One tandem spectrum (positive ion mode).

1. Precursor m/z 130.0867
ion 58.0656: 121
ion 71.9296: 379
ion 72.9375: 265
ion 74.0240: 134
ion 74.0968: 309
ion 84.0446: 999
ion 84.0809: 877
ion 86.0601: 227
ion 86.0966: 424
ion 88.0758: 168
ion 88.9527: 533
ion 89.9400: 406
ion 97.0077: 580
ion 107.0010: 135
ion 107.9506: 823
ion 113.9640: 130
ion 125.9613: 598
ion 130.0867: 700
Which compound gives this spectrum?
Losses from the precursor: C2H2O to 88.0758, CO2 to 86.0966, CH2O2 to 84.0809, C2H6O to 84.0446. C6H12NO2+; most likely C6H11NO2 as [M+H]+. No structure assigned. Observed at 0.1 min.
